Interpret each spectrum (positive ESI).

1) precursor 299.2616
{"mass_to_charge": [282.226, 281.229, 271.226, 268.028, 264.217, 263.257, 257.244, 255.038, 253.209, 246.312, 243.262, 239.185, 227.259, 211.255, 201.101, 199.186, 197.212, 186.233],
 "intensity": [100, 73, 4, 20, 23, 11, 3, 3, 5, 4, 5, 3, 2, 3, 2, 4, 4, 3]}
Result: Ion formula probably C18H35O3+. This scan alone may not settle the call. Some main peaks are unassigned, so the spectrum may be mixed. Observed at 15.7 min.

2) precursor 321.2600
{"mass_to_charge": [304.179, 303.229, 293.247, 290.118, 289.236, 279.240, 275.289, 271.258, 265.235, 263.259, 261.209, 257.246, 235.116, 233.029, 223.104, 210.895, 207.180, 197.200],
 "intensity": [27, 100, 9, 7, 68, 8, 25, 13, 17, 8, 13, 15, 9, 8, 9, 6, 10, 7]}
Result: Mass differences fit CH4O to 289.236, CH2O2 + H2O to 257.246. Observed at 15.4 min.

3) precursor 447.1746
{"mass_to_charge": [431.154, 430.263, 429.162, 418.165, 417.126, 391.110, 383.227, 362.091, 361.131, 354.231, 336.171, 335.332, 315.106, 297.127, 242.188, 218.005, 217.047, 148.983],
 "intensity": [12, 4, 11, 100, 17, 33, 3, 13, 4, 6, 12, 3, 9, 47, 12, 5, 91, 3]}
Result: Formula candidates: C17H27N4O10+, score 0.23; C22H28N2O6P+, score 0.09. Mass differences fit H2O to 429.162, C4H8 to 391.110. Observed at 15.6 min.

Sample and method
Species: Mus musculus
Instrument: LTQ Orbitrap Velos
Preparation in this study: Lipid extraction from about 2x10^5 dendritic cells; LC-MS in positive ion mode on an LTQ Orbitrap Velos.
This injection: treatment: untreated; time: 0 h; material: dendritic cells; method: lipidomics, positive mode, LTQ Orbitrap Velos
Data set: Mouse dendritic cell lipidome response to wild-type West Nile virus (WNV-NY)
Tags: omics, proteomics, West Nile virus
